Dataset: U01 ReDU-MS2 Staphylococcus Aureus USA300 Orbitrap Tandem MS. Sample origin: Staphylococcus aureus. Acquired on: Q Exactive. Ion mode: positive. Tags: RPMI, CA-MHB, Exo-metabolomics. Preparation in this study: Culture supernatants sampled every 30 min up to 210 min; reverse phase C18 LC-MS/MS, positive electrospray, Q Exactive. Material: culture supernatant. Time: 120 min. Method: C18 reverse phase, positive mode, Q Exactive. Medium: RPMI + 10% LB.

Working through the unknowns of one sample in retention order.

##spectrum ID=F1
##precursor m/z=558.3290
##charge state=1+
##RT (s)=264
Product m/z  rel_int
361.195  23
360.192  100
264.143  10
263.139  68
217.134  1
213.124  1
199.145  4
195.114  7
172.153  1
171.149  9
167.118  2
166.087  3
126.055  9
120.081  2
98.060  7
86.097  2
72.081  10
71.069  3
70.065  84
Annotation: [M+H]+ of C29H43N5O6; probably CC(C)C(N)C(=O)NC(C(=O)N1CCCC1C(=O)N1CCCC1C(=O)NC(Cc1ccccc1)C(=O)O)C(C)C or a near isomer.
Chance of each structure for C29H43N5O6 [M+H]+: CC(C)C(N)C(=O)NC(C(=O)N1CCCC1C(=O)N1CCCC1C(=O)NC(Cc1ccccc1)C(=O)O)C(C)C (0.79); other (0.21)
Peaks: 70.065: C4H8N+; 72.081: C4H10N+; 98.060: C5H8NO+; 126.055: C6H8NO2+; 171.149: C9H19N2O+; 195.114: C10H15N2O2+; 199.145: C10H19N2O2+; 263.139: C14H19N2O3+; 360.192: C19H26N3O4+

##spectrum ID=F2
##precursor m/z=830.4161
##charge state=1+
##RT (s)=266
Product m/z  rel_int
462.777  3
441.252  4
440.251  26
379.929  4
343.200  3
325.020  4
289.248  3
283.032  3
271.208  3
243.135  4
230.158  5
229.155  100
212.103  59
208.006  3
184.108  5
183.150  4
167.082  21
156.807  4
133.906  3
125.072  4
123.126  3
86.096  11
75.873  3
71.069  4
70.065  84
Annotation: Fragments with one fitting formula: 167.082 C8H11N2O2+, 86.096 C5H12N+, 70.065 C4H8N+. Commonly read as 70.065 (proline immonium), though other structures fit.

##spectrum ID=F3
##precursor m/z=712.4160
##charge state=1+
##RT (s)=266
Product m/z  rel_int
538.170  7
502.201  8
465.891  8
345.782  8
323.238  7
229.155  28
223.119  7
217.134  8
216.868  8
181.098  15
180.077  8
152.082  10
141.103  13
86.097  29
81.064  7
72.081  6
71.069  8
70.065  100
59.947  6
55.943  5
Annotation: Fragments with one fitting formula: 141.103 C7H13N2O+, 86.097 C5H12N+, 72.081 C4H10N+, 70.065 C4H8N+. Commonly read as 86.097 (leucine or isoleucine immonium), 70.065 (proline immonium), though other structures fit.

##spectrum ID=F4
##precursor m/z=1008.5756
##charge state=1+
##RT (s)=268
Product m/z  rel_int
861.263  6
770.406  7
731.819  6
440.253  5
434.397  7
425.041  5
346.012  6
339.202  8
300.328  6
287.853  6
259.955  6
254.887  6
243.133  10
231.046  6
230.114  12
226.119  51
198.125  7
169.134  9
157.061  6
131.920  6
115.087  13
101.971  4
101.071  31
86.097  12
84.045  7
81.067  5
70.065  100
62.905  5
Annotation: Ion C46H78N11O14+, likely [M+H]+ of C46H77N11O14; structure open.
Chance of each structure for C46H77N11O14 [M+H]+: CCC(C)C(NC(=O)C(CCC(=O)O)NC(=O)C(CC(C)C)NC(=O)C(CCC(N)=O)NC(=O)C1CCCN1C(=O)C(N)C(C)C)C(=O)NC(C(=O)N1CCCC1C(=O)NC(CC(N)=O)C(=O)O)C(C)C (0.27); other (0.73)
Peaks: 70.065: C4H8N+; 84.045: C4H6NO+; 86.097: C5H12N+; 101.071: C4H9N2O+; 115.087: C5H11N2O+; 157.061: C6H9N2O3+; 169.134: C9H17N2O+; 198.125: C9H16N3O2+; 226.119: C10H16N3O3+; 230.114: C9H16N3O4+; 231.046: C4H11N2O9+; 300.328: C19H42NO+

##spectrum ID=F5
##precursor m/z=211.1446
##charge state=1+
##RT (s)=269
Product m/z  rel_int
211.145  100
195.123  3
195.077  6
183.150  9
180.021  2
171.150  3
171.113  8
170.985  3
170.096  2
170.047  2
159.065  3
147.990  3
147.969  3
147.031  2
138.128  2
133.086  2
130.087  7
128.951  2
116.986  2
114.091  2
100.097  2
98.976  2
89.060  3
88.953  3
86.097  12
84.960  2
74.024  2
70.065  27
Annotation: [M+H]+ of C11H18N2O2; a weak lead is Cyclo(proline-leucine), CC(C)CC1NC(=O)C2CCCN2C1=O or something close to it. Likely class: Carboxylic acids and derivatives.
Chance of each structure for C11H18N2O2 [M+H]+: Cyclo(proline-leucine), CC(C)CC1NC(=O)C2CCCN2C1=O (0.58); other (0.42)
Peaks: 70.065: C4H8N+; 74.024: C2H4NO2+; 86.097: C5H12N+; 114.091: C6H12NO+ (loss of C5H7NO); 130.087: C6H12NO2+ (loss of C5H7N); 138.128: C9H16N+ (loss of C2H3NO2); 171.113: C8H15N2O2+ (loss of C3H4); 183.150: C10H19N2O+ (loss of CO); 211.145: C11H19N2O2+ (precursor)

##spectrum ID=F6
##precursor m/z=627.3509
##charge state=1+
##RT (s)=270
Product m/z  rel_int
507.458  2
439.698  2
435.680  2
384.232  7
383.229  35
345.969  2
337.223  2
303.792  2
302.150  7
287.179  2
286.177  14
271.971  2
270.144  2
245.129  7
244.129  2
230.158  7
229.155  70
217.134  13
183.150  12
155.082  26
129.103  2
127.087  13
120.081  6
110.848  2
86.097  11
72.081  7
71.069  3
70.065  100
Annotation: [M+H]+ of C32H46N6O7; probably Isoleucine, L-prolyl-phenylalanyl-prolylglycyl-prolyl-, CCC(C)C(NC(=O)C1CCCN1C(=O)CNC(=O)C1CCCN1C(=O)C(Cc1ccccc1)NC(=O)C1CCCN1)C(=O)O or a near isomer. Likely class: Polypeptides.
Chance of each structure for C32H46N6O7 [M+H]+: Isoleucine, L-prolyl-phenylalanyl-prolylglycyl-prolyl-, CCC(C)C(NC(=O)C1CCCN1C(=O)CNC(=O)C1CCCN1C(=O)C(Cc1ccccc1)NC(=O)C1CCCN1)C(=O)O (0.73); other (0.27)
Peaks: 70.065: C4H8N+; 72.081: C4H10N+; 86.097: C5H12N+; 120.081: C8H10N+; 127.087: C6H11N2O+; 155.082: C7H11N2O2+; 183.150: C10H19N2O+; 217.134: C13H17N2O+; 229.155: C11H21N2O3+; 245.129: C14H17N2O2+; 286.177: C13H24N3O4+; 302.150: C16H20N3O3+; 383.229: C18H31N4O5+

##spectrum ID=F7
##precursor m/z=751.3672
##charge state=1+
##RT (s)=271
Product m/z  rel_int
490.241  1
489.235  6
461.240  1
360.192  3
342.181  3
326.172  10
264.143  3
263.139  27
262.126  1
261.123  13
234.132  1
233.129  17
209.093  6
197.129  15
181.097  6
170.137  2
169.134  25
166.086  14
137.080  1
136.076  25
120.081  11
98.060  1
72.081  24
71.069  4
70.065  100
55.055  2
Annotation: [M+H]+ of C38H50N6O10; a weak lead is CC(C)C(NC(=O)C1CCCN1C(=O)C(N)Cc1ccc(O)cc1)C(=O)NC(CCC(=O)O)C(=O)N1CCCC1C(=O)NC(Cc1ccccc1)C(=O)O or something close to it. Likely class: Carboxylic acids and derivatives.
Chance of each structure for C38H50N6O10 [M+H]+: CC(C)C(NC(=O)C1CCCN1C(=O)C(N)Cc1ccc(O)cc1)C(=O)NC(CCC(=O)O)C(=O)N1CCCC1C(=O)NC(Cc1ccccc1)C(=O)O (0.63); other (0.37)
Peaks: 70.065: C4H8N+; 72.081: C4H10N+; 120.081: C8H10N+; 136.076: C8H10NO+; 166.086: C9H12NO2+; 169.134: C9H17N2O+; 181.097: C9H13N2O2+; 197.129: C10H17N2O2+; 209.093: C10H13N2O3+; 233.129: C13H17N2O2+; 261.123: C14H17N2O3+; 263.139: C14H19N2O3+; 326.172: C15H24N3O5+; 489.235: C24H33N4O7+

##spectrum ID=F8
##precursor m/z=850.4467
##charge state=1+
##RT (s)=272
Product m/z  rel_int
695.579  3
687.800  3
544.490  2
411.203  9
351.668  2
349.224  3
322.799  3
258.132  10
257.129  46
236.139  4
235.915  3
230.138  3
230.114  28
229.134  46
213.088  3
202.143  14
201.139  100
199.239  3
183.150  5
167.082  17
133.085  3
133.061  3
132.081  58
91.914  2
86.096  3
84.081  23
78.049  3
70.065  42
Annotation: Tentative composition C42H60N9O10+.
Peaks: 70.065: C4H8N+; 84.081: C5H10N+; 132.081: C9H10N+; 167.082: C8H11N2O2+; 183.150: C10H19N2O+; 201.139: C13H17N2+; 229.134: C14H17N2O+; 230.114: C9H16N3O4+; 236.139: C12H18N3O2+; 257.129: C15H17N2O2+

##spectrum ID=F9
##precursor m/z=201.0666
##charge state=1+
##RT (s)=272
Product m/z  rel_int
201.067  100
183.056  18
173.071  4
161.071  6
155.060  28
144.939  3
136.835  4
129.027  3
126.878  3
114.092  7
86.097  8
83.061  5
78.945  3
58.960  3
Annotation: Tentative composition C11H9N2O2+.
Chance of each structure for C11H8N2O2 [M+H]+: demethylaaptamine, O=c1cc2cc[nH]c3cc[nH]c(c1O)c23 (0.16); other (0.84)
Peaks: 155.060: C10H7N2+ (loss of CH2O2); 173.071: C10H9N2O+ (loss of CO); 183.056: C11H7N2O+ (loss of H2O); 201.067: C11H9N2O2+ (precursor)

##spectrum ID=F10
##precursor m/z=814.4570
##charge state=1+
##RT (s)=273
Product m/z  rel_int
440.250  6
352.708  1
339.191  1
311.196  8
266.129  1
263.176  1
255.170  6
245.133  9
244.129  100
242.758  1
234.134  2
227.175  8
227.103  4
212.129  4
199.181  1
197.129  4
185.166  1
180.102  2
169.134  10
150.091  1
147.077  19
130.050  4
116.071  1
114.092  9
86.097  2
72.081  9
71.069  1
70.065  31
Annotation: Tentative composition C37H64N7O13+.
Peaks: 70.065: C4H8N+; 72.081: C4H10N+; 114.092: C6H12NO+; 130.050: C5H8NO3+; 147.077: C5H11N2O3+; 169.134: C9H17N2O+; 197.129: C10H17N2O2+; 227.175: C12H23N2O2+; 244.129: C10H18N3O4+; 255.170: C13H23N2O3+; 311.196: C16H27N2O4+

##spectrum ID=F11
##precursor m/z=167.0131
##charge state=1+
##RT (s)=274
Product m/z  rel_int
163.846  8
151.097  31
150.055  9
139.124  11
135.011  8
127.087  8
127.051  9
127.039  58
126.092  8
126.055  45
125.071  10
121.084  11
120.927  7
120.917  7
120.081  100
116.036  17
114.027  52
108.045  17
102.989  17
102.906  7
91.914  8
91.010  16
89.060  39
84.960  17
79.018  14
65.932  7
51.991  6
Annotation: No annotation.

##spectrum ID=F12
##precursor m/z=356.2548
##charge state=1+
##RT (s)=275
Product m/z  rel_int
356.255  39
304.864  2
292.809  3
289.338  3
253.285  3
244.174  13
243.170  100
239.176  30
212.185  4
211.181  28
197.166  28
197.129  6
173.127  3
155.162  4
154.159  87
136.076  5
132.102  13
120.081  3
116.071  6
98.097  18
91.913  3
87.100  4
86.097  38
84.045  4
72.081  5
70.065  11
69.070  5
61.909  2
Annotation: Ion C18H34N3O4+, likely [M+H]+ of C18H33N3O4; structure open. Likely class: Carboxylic acids and derivatives.
Peaks: 69.070: C5H9+; 70.065: C4H8N+; 72.081: C4H10N+; 86.097: C5H12N+; 98.097: C6H12N+; 116.071: C5H10NO2+; 132.102: C6H14NO2+; 136.076: C8H10NO+; 154.159: C10H20N+; 197.129: C10H17N2O2+; 197.166: C11H21N2O+; 211.181: C12H23N2O+; 239.176: C13H23N2O2+; 243.170: C12H23N2O3+; 356.255: C18H34N3O4+ (precursor)

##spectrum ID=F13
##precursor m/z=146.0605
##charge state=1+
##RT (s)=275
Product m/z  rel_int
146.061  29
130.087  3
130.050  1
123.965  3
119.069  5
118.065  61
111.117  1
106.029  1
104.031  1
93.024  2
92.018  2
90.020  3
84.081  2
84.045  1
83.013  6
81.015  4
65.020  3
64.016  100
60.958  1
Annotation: Composition C9H8NO+; not identified further. Much of the strong signal is not assigned to this ion.

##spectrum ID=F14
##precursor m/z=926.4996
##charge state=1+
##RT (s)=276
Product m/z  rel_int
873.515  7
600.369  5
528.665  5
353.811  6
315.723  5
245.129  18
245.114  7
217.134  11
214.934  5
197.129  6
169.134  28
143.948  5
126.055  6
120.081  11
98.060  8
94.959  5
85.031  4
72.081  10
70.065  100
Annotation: [M+H]+ of C45H67N9O12; a weak lead is CCC(C)C(NC(=O)C(Cc1ccccc1)NC(=O)C1CCCN1C(=O)C1CCCN1C(=O)C(N)C(C)C)C(=O)NC(CCC(N)=O)C(=O)N1CCCC1C(=O)NC(CCC(=O)O)C(=O)O or something close to it.
Chance of each structure for C45H67N9O12 [M+H]+: CCC(C)C(NC(=O)C(Cc1ccccc1)NC(=O)C1CCCN1C(=O)C1CCCN1C(=O)C(N)C(C)C)C(=O)NC(CCC(N)=O)C(=O)N1CCCC1C(=O)NC(CCC(=O)O)C(=O)O (0.15); CC(C)CC(NC(=O)C(Cc1ccccc1)NC(=O)C1CCCN1C(=O)C1CCCN1C(=O)C(N)C(C)C)C(=O)NC(CCC(N)=O)C(=O)N1CCCC1C(=O)NC(CCC(=O)O)C(=O)O (in silico) (0.04); other (0.81)
Peaks: 70.065: C4H8N+; 72.081: C4H10N+; 98.060: C5H8NO+; 120.081: C8H10N+; 126.055: C6H8NO2+; 169.134: C9H17N2O+; 197.129: C10H17N2O2+; 217.134: C13H17N2O+; 245.129: C14H17N2O2+

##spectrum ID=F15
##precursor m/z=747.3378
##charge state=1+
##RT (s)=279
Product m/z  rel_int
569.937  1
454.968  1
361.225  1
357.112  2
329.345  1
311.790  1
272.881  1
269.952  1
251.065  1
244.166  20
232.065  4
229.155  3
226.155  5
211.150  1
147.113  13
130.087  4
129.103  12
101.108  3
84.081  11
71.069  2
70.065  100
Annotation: Tentative composition C35H51N6O10S+.
Peaks: 70.065: C4H8N+; 84.081: C5H10N+; 129.103: C6H13N2O+; 130.087: C6H12NO2+; 147.113: C6H15N2O2+; 226.155: C11H20N3O2+; 244.166: C11H22N3O3+

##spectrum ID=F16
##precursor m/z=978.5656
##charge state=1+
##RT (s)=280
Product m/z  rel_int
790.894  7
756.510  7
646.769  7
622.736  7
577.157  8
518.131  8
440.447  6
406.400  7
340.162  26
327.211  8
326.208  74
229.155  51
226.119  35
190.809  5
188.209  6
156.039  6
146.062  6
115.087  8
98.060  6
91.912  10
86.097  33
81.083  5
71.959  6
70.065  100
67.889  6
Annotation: Tentative composition C45H76N11O13+.
Peaks: 70.065: C4H8N+; 86.097: C5H12N+; 98.060: C5H8NO+; 115.087: C5H11N2O+; 226.119: C10H16N3O3+; 229.155: C11H21N2O3+; 326.208: C16H28N3O4+; 406.400: C18H48N9O+; 440.447: C28H58NO2+

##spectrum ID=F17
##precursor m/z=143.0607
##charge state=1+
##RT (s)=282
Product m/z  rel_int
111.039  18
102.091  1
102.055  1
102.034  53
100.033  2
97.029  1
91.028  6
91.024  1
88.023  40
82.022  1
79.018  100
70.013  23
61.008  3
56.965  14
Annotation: Fragments with one fitting formula: 102.034 C7H4N+.

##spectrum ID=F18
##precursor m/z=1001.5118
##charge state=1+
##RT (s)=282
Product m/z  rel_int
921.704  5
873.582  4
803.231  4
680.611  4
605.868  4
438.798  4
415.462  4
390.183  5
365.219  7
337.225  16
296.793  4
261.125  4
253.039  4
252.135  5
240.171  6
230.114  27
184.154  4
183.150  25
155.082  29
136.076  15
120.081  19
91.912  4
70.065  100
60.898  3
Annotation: [M+H]+ of C50H68N10O12; a weak lead is CCC(C)C(NC(=O)C1CCCN1C(=O)CNC(=O)C1CCCN1C(=O)C(Cc1ccccc1)NC(=O)C1CCCN1C(=O)C(N)Cc1ccc(O)cc1)C(=O)N1CCCC1C(=O)NC(CC(N)=O)C(=O)O or something close to it.
Chance of each structure for C50H68N10O12 [M+H]+: CCC(C)C(NC(=O)C1CCCN1C(=O)CNC(=O)C1CCCN1C(=O)C(Cc1ccccc1)NC(=O)C1CCCN1C(=O)C(N)Cc1ccc(O)cc1)C(=O)N1CCCC1C(=O)NC(CC(N)=O)C(=O)O (0.41); other (0.59)
Peaks: 70.065: C4H8N+; 120.081: C8H10N+; 136.076: C8H10NO+; 155.082: C7H11N2O2+; 183.150: C10H19N2O+; 230.114: C9H16N3O4+; 240.171: C12H22N3O2+; 252.135: C12H18N3O3+; 337.225: C17H29N4O3+

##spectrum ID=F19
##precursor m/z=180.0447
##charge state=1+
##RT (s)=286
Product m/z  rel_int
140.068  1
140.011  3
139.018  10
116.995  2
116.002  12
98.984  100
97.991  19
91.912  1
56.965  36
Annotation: Likely calcium adduct ion: CaC6H10N3O+.
